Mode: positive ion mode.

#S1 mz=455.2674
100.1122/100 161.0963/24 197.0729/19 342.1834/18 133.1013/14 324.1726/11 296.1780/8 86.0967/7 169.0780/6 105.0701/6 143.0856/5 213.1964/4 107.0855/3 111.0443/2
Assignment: Low-mass fragments fit 133.1013 C10H13+, 105.0701 C8H9+, 100.1122 C6H14N+, 86.0967 C5H12N+. RT 10.2 min.

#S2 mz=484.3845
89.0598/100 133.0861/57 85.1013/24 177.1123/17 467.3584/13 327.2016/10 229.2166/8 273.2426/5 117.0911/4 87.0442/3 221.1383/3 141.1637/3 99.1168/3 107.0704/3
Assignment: Tentatively CCCCCCCCCCOCCOCCOCCOCCOCCOCCOCCO or a related isomer (C24H50O8, [M+NH4]+). Likely class: Organooxygen compounds. RT 10.3 min.
Candidates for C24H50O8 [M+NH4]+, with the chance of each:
- CCCCCCCCCCOCCOCCOCCOCCOCCOCCOCCO (66%)
- something else (34%)
Peak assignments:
- 85.1013 C6H13+
- 89.0598 C4H9O2+
- 117.0911 C6H13O2+
- 133.0861 C6H13O3+
- 177.1123 C8H17O4+
- 229.2166 C14H29O2+
- 327.2016 C14H31O8+
- 467.3584 C24H51O8+ (NH3 lost)

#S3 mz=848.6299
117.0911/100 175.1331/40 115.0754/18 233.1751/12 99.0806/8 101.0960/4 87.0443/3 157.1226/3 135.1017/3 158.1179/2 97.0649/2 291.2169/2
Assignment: Likely CC(O)COC(C)COC(C)COC(C)COC(C)COC(C)COC(C)COC(C)COC(C)COC(C)COC(C)COC(C)COC(C)COC(C)CO (C42H86O15, [M+NH4]+). RT 10.3 min.
Candidates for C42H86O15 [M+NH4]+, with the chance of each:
- CC(O)COC(C)COC(C)COC(C)COC(C)COC(C)COC(C)COC(C)COC(C)COC(C)COC(C)COC(C)COC(C)COC(C)CO (78%)
- something else (22%)
Peak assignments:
- 99.0806 C6H11O+
- 101.0960 C6H13O+
- 115.0754 C6H11O2+
- 117.0911 C6H13O2+
- 175.1331 C9H19O3+
- 233.1751 C12H25O4+

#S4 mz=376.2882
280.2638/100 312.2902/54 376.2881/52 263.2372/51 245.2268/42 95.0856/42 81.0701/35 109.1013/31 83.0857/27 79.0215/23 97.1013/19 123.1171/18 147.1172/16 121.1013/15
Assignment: Candidate ion formulas, none certain: C20H42NO3S+, score 0.78. If right, neutral C20H41NO3S, [M+H]+. Assuming C20H42NO3S+: fragments: 312.2902 C19H38NO2+, 280.2638 C18H34NO+, 263.2372 C18H31O+, 245.2268 C18H29+, 147.1172 C11H15+, 123.1171 C9H15+, 121.1013 C9H13+, 109.1013 C8H13+, 97.1013 C7H13+, 95.0856 C7H11+, 83.0857 C6H11+, 81.0701 C6H9+, 79.0215 C2H7OS+. RT 9.8 min.

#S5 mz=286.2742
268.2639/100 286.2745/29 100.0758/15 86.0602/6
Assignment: Ion C17H36NO2+, likely [M+H]+ of C17H35NO2; structure open. RT 9.6 min.
Peak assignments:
- 86.0602 C4H8NO+
- 100.0758 C5H10NO+
- 268.2639 C17H34NO+ (H2O lost)
- 286.2745 precursor

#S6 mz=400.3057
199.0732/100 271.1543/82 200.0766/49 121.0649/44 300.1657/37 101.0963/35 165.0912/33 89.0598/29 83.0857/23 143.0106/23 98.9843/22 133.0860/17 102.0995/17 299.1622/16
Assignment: Ion C22H42NO5+, likely [M+NH4]+ of C22H38O5; structure open. Some main peaks are unassigned, so the spectrum may be mixed. RT 10.5 min.

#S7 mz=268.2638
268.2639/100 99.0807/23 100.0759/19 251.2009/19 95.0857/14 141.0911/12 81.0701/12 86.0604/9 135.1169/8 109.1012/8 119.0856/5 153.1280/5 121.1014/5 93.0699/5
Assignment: Ion formula probably C17H34NO+. RT 9.6 min.
Peak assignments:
- 81.0701 C6H9+
- 86.0604 C4H8NO+
- 93.0699 C7H9+
- 95.0857 C7H11+
- 99.0807 C6H11O+
- 100.0759 C5H10NO+
- 109.1012 C8H13+
- 119.0856 C9H11+
- 121.1014 C9H13+
- 135.1169 C10H15+
- 153.1280 C10H17O+
- 268.2639 precursor

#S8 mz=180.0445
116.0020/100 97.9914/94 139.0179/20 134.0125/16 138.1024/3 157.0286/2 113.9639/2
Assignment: Likely calcium adduct ion: CaC6H10N3O+. RT 9.5 min.

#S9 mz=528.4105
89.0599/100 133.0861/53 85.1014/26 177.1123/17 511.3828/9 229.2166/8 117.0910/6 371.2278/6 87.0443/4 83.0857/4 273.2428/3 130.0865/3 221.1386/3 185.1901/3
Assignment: Tentatively CCCCCCCCCCOCCOCCOCCOCCOCCOCCOCCOCCO or a related isomer (C26H54O9, [M+NH4]+). Likely class: Organooxygen compounds. RT 10.3 min.
Candidates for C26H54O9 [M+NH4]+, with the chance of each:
- CCCCCCCCCCOCCOCCOCCOCCOCCOCCOCCOCCO (70%)
- something else (30%)
Peak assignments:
- 85.1014 C6H13+
- 87.0443 C4H7O2+
- 89.0599 C4H9O2+
- 117.0910 C6H13O2+
- 133.0861 C6H13O3+
- 177.1123 C8H17O4+
- 229.2166 C14H29O2+
- 371.2278 C16H35O9+
- 511.3828 C26H55O9+ (NH3 lost)

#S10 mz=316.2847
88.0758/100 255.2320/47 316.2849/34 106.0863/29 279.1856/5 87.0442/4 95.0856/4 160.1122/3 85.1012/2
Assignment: Likely N,N-bis(2-hydroxyethyl)tetradecanamide, CCCCCCCCCCCCCC(=O)N(CCO)CCO or a close isomer (C18H37NO3, [M+H]+). Likely class: Fatty Acyls. RT 9.9 min.
Candidates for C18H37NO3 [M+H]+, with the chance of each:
- N,N-bis(2-hydroxyethyl)tetradecanamide, CCCCCCCCCCCCCC(=O)N(CCO)CCO (71%)
- something else (29%)
Peak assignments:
- 87.0442 C4H7O2+
- 88.0758 C4H10NO+
- 106.0863 C4H12NO2+
- 255.2320 C16H31O2+ (C2H7NO lost)
- 316.2849 precursor

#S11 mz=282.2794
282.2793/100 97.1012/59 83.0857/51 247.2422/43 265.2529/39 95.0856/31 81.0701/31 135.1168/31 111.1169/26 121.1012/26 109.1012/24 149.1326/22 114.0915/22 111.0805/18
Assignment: A weak lead: FA 18:1 amide, C18H35NO, [M+H]+. RT 10.3 min.
Peak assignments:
- 81.0701 C6H9+
- 83.0857 C6H11+
- 95.0856 C7H11+
- 97.1012 C7H13+
- 109.1012 C8H13+
- 111.0805 C7H11O+
- 111.1169 C8H15+
- 114.0915 C6H12NO+
- 121.1012 C9H13+
- 135.1168 C10H15+
- 149.1326 C11H17+
- 247.2422 C18H31+ (H2O + NH3 lost)
- 265.2529 C18H33O+ (NH3 lost)
- 282.2793 precursor

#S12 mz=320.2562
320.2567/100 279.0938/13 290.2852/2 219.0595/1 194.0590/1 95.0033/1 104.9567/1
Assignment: The ion is C18H35NNaO2+. This ion alone may not settle the call. RT 10.1 min.

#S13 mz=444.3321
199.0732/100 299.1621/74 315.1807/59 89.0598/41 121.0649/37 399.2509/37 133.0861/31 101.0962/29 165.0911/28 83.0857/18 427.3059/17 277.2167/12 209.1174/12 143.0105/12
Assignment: The ion is C24H46NO6+. Likely class: Benzene and substituted derivatives. RT 10.5 min.
Peak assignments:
- 83.0857 C6H11+
- 101.0962 C6H13O+
- 121.0649 C8H9O+
- 165.0911 C10H13O2+
- 209.1174 C12H17O3+
- 315.1807 C16H27O6+
- 427.3059 C24H43O6+ (NH3 lost)

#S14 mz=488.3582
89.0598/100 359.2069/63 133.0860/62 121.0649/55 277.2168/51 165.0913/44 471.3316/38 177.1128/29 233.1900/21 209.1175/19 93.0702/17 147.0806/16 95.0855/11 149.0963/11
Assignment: Likely CC(C)(C)CC(C)(C)c1ccc(OCCOCCOCCOCCOCCOCCO)cc1 (C26H46O7, [M+NH4]+). Likely class: Benzene and substituted derivatives. RT 10.5 min.
Candidates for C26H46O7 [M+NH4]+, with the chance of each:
- CC(C)(C)CC(C)(C)c1ccc(OCCOCCOCCOCCOCCOCCO)cc1 (76%)
- something else (24%)
Peak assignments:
- 93.0702 C7H9+
- 95.0855 C7H11+
- 121.0649 C8H9O+
- 147.0806 C10H11O+
- 149.0963 C10H13O+
- 165.0913 C10H13O2+
- 209.1175 C12H17O3+
- 233.1900 C16H25O+ (piece *CCOc1ccc(C(C)(C)CC(C)(C)C)cc1)
- 359.2069 C18H31O7+ (piece *c1ccc(OCCOCCOCCOCCOCCOCCO)cc1)
- 471.3316 C26H47O7+ (NH3 lost)

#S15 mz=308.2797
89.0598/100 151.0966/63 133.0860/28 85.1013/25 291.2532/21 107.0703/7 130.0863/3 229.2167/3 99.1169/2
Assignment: Tentatively 2-[2-(2-decoxyethoxy)ethoxy]ethanol, CCCCCCCCCCOCCOCCOCCO or a related isomer (C16H34O4, [M+NH4]+). RT 10.4 min.
Candidates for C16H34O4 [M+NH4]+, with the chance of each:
- 2-[2-(2-decoxyethoxy)ethoxy]ethanol, CCCCCCCCCCOCCOCCOCCO (56%)
- 2-[2-[2-(8-methylnonoxy)ethoxy]ethoxy]ethanol, CC(C)CCCCCCCOCCOCCOCCO (11%)
- something else (33%)
Peak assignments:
- 85.1013 C6H13+
- 107.0703 C4H11O3+
- 151.0966 C6H15O4+
- 291.2532 C16H35O4+ (NH3 lost)

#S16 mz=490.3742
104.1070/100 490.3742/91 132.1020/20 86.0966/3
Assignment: Likely LDGCC 16:0, CCCCCCCCCCCCCCCC(=O)OCC(O)COC(OCC[N+](C)(C)C)C(=O)[O-] or a close isomer (C26H51NO7, [M+H]+). RT 10.4 min.
Candidates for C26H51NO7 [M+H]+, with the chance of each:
- LDGCC 16:0, CCCCCCCCCCCCCCCC(=O)OCC(O)COC(OCC[N+](C)(C)C)C(=O)[O-] (84%)
- something else (16%)
Peak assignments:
- 104.1070 C5H14NO+
- 132.1020 C6H14NO2+
- 490.3742 precursor

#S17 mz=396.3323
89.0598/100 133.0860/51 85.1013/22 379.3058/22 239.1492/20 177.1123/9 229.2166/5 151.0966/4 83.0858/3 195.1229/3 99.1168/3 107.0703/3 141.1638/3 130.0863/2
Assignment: Tentatively 2-[2-[2-[2-(2-decoxyethoxy)ethoxy]ethoxy]ethoxy]ethanol, CCCCCCCCCCOCCOCCOCCOCCOCCO or a related isomer (C20H42O6, [M+NH4]+). Likely class: Organooxygen compounds. RT 10.4 min.
Candidates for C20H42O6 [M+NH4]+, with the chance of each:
- 2-[2-[2-[2-(2-decoxyethoxy)ethoxy]ethoxy]ethoxy]ethanol, CCCCCCCCCCOCCOCCOCCOCCOCCO (51%)
- CCCCC(C)CCCCOCCOCCOCCOCCOCCO (6%)
- CCCCCCC(C)CCOCCOCCOCCOCCOCCO (5%)
- CC(C)CCCCCCCOCCOCCOCCOCCOCCO (4%)
- CCCCCC(C)CCCOCCOCCOCCOCCOCCO (4%)
- something else (30%)
Peak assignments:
- 85.1013 C6H13+
- 89.0598 C4H9O2+
- 133.0860 C6H13O3+
- 177.1123 C8H17O4+
- 239.1492 C10H23O6+
- 379.3058 C20H43O6+ (NH3 lost)

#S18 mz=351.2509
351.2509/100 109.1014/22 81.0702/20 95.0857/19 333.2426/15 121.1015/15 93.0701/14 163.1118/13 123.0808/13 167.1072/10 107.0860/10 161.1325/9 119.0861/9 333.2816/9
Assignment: Ion formula probably C19H36NaO4+. RT 10.3 min.
Peak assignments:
- 81.0702 C6H9+
- 93.0701 C7H9+
- 95.0857 C7H11+
- 107.0860 C8H11+
- 109.1014 C8H13+
- 119.0861 C9H11+
- 121.1015 C9H13+
- 123.0808 C8H11O+
- 161.1325 C12H17+
- 163.1118 C11H15O+
- 167.1072 C10H15O2+
- 351.2509 precursor

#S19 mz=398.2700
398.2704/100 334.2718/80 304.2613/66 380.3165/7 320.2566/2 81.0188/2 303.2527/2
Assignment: Ion formula probably C20H41NNaO3S+. RT 9.8 min.
Peak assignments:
- 304.2613 C18H35NNaO+ (C2H6O2S lost)
- 334.2718 C19H37NNaO2+ (CH4OS lost)
- 398.2704 precursor

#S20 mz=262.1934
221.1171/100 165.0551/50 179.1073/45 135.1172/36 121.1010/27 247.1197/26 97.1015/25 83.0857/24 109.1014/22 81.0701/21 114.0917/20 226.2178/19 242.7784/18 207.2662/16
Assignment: Mass differences fit HCl to 226.2178. Low-mass fragments fit 135.1172 C10H15+, 114.0917 C6H12NO+, 109.1014 C8H13+, 97.1015 C7H13+, 83.0857 C6H11+, 81.0701 C6H9+. RT 10.4 min.

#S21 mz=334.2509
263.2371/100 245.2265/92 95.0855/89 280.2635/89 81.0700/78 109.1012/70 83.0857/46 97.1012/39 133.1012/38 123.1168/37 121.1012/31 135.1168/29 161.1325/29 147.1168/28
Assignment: Low-mass fragments fit 161.1325 C12H17+, 147.1168 C11H15+, 135.1168 C10H15+, 133.1012 C10H13+, 123.1168 C9H15+, 121.1012 C9H13+, 109.1012 C8H13+, 97.1012 C7H13+, 95.0855 C7H11+, 83.0857 C6H11+, 81.0700 C6H9+. Candidate ion formulas, none certain: C17H37NO3P+, score 0.17. RT 10.4 min.

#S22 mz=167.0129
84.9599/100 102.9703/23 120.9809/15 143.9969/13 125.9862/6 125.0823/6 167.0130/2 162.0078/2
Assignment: Likely inorganic or metal-containing ion. RT 10.0 min.

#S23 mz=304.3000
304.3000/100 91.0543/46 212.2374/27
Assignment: [M]+ of C21H38N: Benzododecinium, CCCCCCCCCCCC[N+](C)(C)Cc1ccccc1, or an isomer much like it. Likely class: Benzene and substituted derivatives. RT 10.1 min.
Candidates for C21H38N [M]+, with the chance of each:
- Benzododecinium, CCCCCCCCCCCC[N+](C)(C)Cc1ccccc1 (97%)
- something else (3%)
Peak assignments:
- 91.0543 C7H7+
- 212.2374 C14H30N+ (C7H8 lost)
- 304.3000 precursor

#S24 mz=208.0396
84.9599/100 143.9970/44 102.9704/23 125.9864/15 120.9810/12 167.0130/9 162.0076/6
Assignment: Likely calcium adduct ion: CaC7H10N3O2+. RT 9.4 min.

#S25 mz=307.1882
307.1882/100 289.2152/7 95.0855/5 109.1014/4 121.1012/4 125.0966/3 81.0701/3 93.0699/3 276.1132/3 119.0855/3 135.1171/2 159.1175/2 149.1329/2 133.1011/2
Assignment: Ion C16H28NaO4+, likely [M+Na]+ of C16H28O4; structure open. A better scan would help confirm this. RT 10.3 min.
Peak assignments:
- 81.0701 C6H9+
- 93.0699 C7H9+
- 95.0855 C7H11+
- 109.1014 C8H13+
- 119.0855 C9H11+
- 121.1012 C9H13+
- 125.0966 C8H13O+
- 133.1011 C10H13+
- 135.1171 C10H15+
- 149.1329 C11H17+
- 159.1175 C12H15+
- 307.1882 precursor

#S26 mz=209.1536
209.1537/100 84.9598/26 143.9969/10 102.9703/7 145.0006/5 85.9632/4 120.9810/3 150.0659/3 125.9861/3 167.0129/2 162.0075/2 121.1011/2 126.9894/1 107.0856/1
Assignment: The ion is C13H21O2+. A better scan would help confirm this. RT 9.9 min.

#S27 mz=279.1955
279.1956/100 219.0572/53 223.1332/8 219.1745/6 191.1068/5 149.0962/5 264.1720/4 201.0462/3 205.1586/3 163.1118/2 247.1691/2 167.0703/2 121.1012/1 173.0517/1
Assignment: Ion formula probably C17H27O3+. RT 10.1 min.

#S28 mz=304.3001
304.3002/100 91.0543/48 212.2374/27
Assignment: [M]+ of C21H38N: Benzododecinium, CCCCCCCCCCCC[N+](C)(C)Cc1ccccc1, or an isomer much like it. Likely class: Benzene and substituted derivatives. RT 10.3 min.
Candidates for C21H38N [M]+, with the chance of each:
- Benzododecinium, CCCCCCCCCCCC[N+](C)(C)Cc1ccccc1 (97%)
- something else (3%)
Peak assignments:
- 91.0543 C7H7+
- 212.2374 C14H30N+ (C7H8 lost)
- 304.3002 precursor

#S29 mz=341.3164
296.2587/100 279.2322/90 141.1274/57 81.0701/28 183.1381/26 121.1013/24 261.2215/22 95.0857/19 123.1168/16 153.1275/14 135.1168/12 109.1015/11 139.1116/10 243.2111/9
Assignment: Mass differences fit C2H7N to 296.2587. Low-mass fragments fit 153.1275 C10H17O+, 141.1274 C9H17O+, 139.1116 C9H15O+, 135.1168 C10H15+, 123.1168 C9H15+, 121.1013 C9H13+, 109.1015 C8H13+, 95.0857 C7H11+, 81.0701 C6H9+. Candidate ion formulas, none certain: C20H41N2O2+, score 0.40. RT 10.3 min.

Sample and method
Source given for the study: environmental samples
Acquired on: Q Exactive
Preparation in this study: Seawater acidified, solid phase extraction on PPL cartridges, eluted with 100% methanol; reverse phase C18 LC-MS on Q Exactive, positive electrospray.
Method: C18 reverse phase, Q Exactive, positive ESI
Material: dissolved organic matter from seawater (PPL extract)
Extract: solid phase extraction (PPL), methanol
Title: Lab ETNP 2017 and 2018
Repository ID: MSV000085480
